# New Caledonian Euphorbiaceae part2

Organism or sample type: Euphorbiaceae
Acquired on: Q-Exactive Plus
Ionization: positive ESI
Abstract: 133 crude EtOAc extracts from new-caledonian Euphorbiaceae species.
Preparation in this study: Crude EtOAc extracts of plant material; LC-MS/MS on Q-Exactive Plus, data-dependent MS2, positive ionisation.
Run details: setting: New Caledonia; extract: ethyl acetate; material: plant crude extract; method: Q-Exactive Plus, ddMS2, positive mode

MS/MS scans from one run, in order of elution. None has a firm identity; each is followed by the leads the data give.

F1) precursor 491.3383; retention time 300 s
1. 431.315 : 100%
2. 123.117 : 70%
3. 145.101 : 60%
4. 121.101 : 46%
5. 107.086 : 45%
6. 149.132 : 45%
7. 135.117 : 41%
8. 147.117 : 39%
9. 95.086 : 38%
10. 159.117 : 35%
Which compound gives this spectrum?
Small ions: 107.086 C8H11+, 95.086 C7H11+. Formula: undetermined. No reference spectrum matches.

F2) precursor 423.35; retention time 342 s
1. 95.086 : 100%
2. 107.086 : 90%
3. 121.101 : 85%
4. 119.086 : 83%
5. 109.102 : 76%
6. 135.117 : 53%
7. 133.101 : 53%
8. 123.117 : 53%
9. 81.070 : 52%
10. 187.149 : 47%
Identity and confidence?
Small ions: 119.086 C9H11+, 109.102 C8H13+, 107.086 C8H11+, 95.086 C7H11+, 81.070 C6H9+. Formula: undetermined. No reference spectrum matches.

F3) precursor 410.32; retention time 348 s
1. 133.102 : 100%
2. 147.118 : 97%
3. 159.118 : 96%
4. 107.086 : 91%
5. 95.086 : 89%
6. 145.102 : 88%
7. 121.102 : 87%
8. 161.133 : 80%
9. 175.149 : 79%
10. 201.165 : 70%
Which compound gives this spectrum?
Formula: undetermined. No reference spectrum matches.

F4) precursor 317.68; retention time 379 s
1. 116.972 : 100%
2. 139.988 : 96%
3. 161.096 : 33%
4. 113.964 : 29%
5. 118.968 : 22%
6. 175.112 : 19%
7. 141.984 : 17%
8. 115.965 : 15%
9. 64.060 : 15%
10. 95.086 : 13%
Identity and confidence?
Small ions: 95.086 C7H11+. Formula: undetermined. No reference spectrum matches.

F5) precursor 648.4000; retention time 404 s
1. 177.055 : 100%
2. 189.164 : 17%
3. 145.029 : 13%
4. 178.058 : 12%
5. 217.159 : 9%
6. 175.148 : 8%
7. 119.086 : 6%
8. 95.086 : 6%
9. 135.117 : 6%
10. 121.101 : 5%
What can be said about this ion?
Small ions: 119.086 C9H11+, 95.086 C7H11+. Formula: undetermined. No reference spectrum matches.

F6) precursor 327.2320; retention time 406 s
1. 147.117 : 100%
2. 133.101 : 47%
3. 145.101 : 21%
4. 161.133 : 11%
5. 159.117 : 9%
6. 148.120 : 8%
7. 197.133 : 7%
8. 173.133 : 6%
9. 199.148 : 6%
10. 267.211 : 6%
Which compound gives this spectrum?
Formula: undetermined. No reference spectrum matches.

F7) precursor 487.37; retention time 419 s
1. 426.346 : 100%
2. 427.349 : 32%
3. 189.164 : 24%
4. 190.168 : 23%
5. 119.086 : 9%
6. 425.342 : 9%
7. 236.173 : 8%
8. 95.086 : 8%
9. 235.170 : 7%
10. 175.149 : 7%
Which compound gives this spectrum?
Small ions: 119.086 C9H11+, 95.086 C7H11+. Formula: undetermined. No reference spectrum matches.

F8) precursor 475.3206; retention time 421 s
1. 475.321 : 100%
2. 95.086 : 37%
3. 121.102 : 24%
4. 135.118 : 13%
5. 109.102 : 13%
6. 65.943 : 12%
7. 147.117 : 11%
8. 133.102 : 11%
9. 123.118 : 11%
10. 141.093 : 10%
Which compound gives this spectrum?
Formula: undetermined. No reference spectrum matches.

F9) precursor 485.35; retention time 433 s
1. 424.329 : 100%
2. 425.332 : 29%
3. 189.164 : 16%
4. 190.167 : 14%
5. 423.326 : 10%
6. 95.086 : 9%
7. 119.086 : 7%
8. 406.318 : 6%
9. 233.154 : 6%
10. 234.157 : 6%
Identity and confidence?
Small ions: 119.086 C9H11+, 95.086 C7H11+. Formula: undetermined. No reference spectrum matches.

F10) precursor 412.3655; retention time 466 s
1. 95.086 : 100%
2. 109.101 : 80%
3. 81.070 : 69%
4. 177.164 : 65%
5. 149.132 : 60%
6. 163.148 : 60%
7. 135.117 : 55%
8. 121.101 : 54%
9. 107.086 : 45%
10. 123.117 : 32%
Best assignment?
Composition C29H47O+; not identified further. What was isolated is the M+1 isotope of that ion. (p = 0.92)

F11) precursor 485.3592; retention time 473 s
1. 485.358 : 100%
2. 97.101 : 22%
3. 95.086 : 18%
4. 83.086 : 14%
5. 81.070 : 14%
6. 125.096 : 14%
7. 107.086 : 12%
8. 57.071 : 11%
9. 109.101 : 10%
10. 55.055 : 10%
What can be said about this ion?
Small ions: 125.096 C8H13O+, 109.101 C8H13+, 107.086 C8H11+, 97.101 C7H13+, 95.086 C7H11+, 83.086 C6H11+, 81.070 C6H9+, 57.071 C4H9+, 55.055 C4H7+. Formula: undetermined. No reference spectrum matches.

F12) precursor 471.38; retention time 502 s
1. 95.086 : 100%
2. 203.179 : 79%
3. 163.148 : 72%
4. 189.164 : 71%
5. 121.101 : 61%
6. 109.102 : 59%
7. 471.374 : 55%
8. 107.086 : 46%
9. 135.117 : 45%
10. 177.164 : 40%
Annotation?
Small ions: 109.102 C8H13+, 107.086 C8H11+, 95.086 C7H11+. Formula: undetermined. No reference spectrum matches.

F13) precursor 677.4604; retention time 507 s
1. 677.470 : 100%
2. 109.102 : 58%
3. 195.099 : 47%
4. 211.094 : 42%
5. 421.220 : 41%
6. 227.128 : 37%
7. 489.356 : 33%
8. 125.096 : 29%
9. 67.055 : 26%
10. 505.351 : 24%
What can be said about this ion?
Small ions: 125.096 C8H13O+, 109.102 C8H13+, 67.055 C5H7+. Formula: undetermined. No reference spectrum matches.

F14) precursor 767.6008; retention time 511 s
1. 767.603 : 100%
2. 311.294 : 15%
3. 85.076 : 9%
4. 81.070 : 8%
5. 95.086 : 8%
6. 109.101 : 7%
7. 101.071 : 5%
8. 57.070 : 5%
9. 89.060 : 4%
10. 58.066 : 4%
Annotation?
Small ions: 109.101 C8H13+, 101.071 C4H9N2O+, 95.086 C7H11+, 89.060 C4H9O2+, 85.076 C4H9N2+, 81.070 C6H9+, 58.066 C3H8N+, 57.070 C4H9+. Possible markers: 89.060 (polyethylene glycol unit). Formula: undetermined. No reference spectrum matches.

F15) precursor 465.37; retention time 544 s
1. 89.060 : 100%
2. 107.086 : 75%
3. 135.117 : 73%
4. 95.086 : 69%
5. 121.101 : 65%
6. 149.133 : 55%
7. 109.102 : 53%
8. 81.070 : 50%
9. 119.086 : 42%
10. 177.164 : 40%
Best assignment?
Small ions: 119.086 C9H11+, 109.102 C8H13+, 107.086 C8H11+, 95.086 C7H11+, 89.060 C4H9O2+, 81.070 C6H9+. Possible markers: 89.060 (polyethylene glycol unit). Formula: undetermined. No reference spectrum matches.

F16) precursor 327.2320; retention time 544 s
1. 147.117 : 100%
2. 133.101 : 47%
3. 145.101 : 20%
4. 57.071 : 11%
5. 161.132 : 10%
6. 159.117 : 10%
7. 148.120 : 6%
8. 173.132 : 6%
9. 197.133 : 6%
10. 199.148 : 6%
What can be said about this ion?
Small ions: 57.071 C4H9+. Formula: undetermined. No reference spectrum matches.

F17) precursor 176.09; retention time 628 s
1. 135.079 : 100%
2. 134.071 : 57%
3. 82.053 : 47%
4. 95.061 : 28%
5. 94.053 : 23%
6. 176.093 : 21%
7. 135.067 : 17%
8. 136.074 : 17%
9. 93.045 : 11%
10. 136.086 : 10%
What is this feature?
Small ions: 95.061 C5H7N2+, 93.045 C5H5N2+. Formula: undetermined. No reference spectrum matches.
